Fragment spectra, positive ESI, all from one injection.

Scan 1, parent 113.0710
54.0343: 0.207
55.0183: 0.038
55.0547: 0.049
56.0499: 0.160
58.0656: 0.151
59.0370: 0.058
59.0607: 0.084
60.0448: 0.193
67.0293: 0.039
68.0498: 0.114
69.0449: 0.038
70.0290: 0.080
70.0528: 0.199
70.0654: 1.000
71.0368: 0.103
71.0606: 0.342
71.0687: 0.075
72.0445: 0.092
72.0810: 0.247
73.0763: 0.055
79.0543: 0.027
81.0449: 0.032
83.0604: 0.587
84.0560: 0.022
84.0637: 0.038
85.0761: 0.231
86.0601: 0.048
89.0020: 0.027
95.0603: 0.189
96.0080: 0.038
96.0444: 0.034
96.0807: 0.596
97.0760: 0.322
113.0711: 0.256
C5H9N2O+; most likely C5H8N2O as [M+H]+. No structure assigned. Elutes at 463 s.
Peaks:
- 113.0711: C5H9N2O+ precursor
- 95.0603: C5H7N2+
- 86.0601: C4H8NO+
- 85.0761: C4H9N2+
- 83.0604: C4H7N2+
- 72.0445: C3H6NO+
- 71.0606: C3H7N2+
- 70.0654: C4H8N+
- 70.0290: C3H4NO+
- 68.0498: C4H6N+
- 60.0448: C2H6NO+
- 59.0607: C2H7N2+
- 58.0656: C3H8N+
- 56.0499: C3H6N+
- 55.0547: C4H7+
- 54.0343: C3H4N+

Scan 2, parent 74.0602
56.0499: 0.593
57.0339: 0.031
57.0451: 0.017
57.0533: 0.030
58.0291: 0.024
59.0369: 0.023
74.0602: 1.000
C3H8NO+; most likely C3H7NO as [M+H]+. No structure assigned. Elutes at 464 s.
Ranked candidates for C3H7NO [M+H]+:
- Aminoacetone, CC(=O)CN, p=0.42
- Acetone oxime, CC(C)=NO, p=0.06
- N-Methylacetamide, CNC(C)=O, p=0.03
- 3-Aminopropanal, NCCC=O, p=0.03
- other, p=0.46
Peaks:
- 74.0602: C3H8NO+ precursor
- 58.0291: C2H4NO+
- 57.0339: C3H5O+
- 56.0499: C3H6N+

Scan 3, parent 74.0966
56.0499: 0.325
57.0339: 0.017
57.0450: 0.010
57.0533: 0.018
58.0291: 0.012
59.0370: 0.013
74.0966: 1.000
Tentative composition C4H12N+. Elutes at 464 s.

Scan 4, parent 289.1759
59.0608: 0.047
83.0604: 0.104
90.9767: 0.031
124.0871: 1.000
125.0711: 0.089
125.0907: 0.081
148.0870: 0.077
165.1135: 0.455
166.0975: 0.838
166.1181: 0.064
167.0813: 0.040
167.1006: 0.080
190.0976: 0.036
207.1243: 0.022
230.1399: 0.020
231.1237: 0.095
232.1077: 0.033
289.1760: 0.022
C14H21N6O+; most likely C14H20N6O as [M+H]+. No structure assigned. A better scan would help confirm this. Elutes at 465 s.
Peaks:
- 289.1760: C14H21N6O+ precursor
- 231.1237: C12H15N4O+
- 166.0975: C8H12N3O+
- 165.1135: C8H13N4+
- 148.0870: C8H10N3+
- 125.0711: C6H9N2O+
- 124.0871: C6H10N3+
- 83.0604: C4H7N2+
- 59.0608: C2H7N2+

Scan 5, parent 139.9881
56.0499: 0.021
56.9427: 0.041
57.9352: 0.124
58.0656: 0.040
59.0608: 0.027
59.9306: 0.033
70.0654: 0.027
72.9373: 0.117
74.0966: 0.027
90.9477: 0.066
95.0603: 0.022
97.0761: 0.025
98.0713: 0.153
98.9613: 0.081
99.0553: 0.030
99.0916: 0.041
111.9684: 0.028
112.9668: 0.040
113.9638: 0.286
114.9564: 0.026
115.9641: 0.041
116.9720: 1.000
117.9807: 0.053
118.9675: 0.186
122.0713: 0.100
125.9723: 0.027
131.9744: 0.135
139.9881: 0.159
Likely inorganic or metal-containing ion. Elutes at 466 s.

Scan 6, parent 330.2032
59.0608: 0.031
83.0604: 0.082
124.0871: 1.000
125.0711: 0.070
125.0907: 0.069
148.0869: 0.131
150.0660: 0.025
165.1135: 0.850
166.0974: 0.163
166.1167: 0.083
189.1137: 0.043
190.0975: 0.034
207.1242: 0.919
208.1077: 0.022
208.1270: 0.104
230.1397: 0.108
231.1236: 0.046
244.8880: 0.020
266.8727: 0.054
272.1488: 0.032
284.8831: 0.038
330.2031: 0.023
Small ions: 83.0604 C4H7N2+. Tentative formulas, best first: C16H24N7O+, score 0.34. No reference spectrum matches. Elutes at 466 s.

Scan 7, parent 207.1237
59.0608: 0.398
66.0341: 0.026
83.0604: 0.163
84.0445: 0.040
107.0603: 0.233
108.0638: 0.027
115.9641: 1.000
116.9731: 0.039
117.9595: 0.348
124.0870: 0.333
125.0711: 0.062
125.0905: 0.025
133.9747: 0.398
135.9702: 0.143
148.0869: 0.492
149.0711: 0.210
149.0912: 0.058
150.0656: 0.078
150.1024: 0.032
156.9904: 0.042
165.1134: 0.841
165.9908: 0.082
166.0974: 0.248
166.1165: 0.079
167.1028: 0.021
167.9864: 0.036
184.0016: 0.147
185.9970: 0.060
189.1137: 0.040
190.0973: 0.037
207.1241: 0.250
Composition C10H15N4O+; not identified further. Elutes at 466 s.
Peaks:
- 207.1241: C10H15N4O+ precursor
- 189.1137: C10H13N4+
- 166.0974: C8H12N3O+
- 165.1134: C8H13N4+
- 150.0656: C7H8N3O+
- 149.0711: C8H9N2O+
- 148.0869: C8H10N3+
- 125.0711: C6H9N2O+
- 124.0870: C6H10N3+
- 107.0603: C6H7N2+
- 84.0445: C4H6NO+
- 83.0604: C4H7N2+
- 59.0608: C2H7N2+

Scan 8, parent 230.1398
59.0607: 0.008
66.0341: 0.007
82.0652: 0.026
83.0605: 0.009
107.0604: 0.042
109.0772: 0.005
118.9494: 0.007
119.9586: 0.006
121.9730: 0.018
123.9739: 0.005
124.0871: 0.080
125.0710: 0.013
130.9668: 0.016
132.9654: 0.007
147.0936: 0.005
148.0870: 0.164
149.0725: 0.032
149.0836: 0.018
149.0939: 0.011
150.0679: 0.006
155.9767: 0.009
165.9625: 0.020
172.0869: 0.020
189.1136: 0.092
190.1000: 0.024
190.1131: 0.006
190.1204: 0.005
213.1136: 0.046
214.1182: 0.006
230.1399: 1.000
Tentative composition C12H16N5+. Elutes at 467 s.
Peaks:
- 230.1399: C12H16N5+ precursor
- 213.1136: C12H13N4+
- 189.1136: C10H13N4+
- 172.0869: C10H10N3+
- 148.0870: C8H10N3+
- 124.0871: C6H10N3+
- 107.0604: C6H7N2+
- 83.0605: C4H7N2+
- 82.0652: C5H8N+
- 59.0607: C2H7N2+

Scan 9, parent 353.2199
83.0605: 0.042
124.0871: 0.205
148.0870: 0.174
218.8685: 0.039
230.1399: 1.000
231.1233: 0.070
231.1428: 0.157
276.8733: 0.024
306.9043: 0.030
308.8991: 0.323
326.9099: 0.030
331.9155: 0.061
Probably not a sample metabolite as such: magnesium adduct ion, MgC13H35N3O4S+. Elutes at 467 s.

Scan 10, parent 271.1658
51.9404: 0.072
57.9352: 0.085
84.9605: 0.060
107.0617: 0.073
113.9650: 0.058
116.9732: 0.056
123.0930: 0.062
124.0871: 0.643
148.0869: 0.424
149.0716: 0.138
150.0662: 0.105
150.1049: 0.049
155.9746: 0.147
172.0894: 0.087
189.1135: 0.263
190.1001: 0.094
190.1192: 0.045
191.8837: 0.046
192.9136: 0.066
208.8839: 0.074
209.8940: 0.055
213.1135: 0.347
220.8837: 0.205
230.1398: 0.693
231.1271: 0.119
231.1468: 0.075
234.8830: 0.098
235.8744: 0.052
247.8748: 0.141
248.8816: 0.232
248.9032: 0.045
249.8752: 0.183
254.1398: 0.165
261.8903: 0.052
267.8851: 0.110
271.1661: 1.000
Tentative composition C14H19N6+. This ion alone may not settle the call. Elutes at 467 s.
Peaks:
- 271.1661: C14H19N6+ precursor
- 254.1398: C14H16N5+
- 231.1468: C12H17N5+•
- 230.1398: C12H16N5+
- 213.1135: C12H13N4+
- 189.1135: C10H13N4+
- 148.0869: C8H10N3+
- 124.0871: C6H10N3+

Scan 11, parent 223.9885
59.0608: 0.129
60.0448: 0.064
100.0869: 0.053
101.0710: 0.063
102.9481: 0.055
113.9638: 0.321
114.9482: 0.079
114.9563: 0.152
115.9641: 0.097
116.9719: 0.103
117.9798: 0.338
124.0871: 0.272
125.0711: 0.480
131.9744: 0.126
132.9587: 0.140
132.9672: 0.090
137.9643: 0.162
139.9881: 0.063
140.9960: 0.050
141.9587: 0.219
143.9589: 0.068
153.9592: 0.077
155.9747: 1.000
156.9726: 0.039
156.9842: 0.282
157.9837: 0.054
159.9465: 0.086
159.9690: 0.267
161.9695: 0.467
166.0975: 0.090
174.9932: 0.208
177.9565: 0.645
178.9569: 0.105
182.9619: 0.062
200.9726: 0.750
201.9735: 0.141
Likely inorganic or metal-containing ion. Elutes at 467 s.

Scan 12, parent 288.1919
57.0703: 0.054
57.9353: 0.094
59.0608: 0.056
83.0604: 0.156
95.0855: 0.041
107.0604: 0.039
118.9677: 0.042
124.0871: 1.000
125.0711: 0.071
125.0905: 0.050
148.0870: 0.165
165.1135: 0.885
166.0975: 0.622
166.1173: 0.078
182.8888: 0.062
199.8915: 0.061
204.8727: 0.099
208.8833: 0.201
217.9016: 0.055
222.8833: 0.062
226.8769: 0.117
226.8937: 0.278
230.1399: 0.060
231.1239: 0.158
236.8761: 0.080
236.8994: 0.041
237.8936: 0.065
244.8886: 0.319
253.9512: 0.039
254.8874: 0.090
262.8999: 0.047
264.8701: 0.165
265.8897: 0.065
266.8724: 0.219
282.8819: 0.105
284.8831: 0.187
Small ions: 83.0604 C4H7N2+, 59.0608 C2H7N2+, 57.0703 C4H9+. No confident formula. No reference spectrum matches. Elutes at 468 s.

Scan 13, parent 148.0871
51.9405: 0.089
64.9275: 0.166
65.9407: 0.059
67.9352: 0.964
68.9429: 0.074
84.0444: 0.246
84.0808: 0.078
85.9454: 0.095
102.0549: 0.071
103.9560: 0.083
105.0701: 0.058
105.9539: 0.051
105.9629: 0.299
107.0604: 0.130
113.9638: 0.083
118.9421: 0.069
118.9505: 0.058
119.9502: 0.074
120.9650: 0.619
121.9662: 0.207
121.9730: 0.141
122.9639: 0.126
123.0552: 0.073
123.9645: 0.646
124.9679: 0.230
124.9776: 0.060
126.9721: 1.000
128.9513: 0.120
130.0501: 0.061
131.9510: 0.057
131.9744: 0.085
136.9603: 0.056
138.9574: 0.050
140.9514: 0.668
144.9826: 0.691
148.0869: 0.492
Tentative composition C8H10N3+. A better scan would help confirm this. Some main peaks are unassigned, so the spectrum may be mixed. Elutes at 468 s.

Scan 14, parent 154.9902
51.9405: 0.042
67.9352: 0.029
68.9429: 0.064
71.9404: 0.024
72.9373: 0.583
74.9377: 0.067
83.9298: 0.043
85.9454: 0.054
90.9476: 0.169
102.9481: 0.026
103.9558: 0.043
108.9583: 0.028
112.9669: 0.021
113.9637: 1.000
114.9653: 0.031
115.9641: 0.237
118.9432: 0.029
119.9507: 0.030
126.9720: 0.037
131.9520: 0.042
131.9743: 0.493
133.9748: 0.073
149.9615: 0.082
Likely inorganic or metal-containing ion. Elutes at 468 s.

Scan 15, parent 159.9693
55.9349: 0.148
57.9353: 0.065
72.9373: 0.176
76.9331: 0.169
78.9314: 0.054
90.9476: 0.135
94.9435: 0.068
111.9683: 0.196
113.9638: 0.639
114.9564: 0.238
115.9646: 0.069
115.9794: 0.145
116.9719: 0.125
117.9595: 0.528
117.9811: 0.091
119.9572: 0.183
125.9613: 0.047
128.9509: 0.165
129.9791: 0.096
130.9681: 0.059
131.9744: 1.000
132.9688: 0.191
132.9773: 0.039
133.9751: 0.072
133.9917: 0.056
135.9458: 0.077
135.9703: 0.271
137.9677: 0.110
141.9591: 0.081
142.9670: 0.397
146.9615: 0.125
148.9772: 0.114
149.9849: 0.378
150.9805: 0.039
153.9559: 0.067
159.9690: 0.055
Likely inorganic or metal-containing ion. Elutes at 468 s.

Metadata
Species: Mus musculus
Acquired on: Q-Exactive
Preparation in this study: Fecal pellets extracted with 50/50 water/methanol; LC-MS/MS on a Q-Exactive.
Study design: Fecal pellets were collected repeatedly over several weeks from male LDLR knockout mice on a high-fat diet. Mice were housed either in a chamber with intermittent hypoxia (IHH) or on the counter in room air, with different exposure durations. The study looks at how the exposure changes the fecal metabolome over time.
Sample: extract: 50/50 water/methanol; treatment: intermittent hypoxia (IHH); cage: 9; dose: 4 weeks; time: collection 9; latitude and longitude as deposited: 32.84 N, 117.26 W; medium: high-fat diet; setting: In chamber; material: feces; genotype: LDLR knockout
Title: Mouse Fecal Metabolites
Tags: Mouse, Fecal, Feces
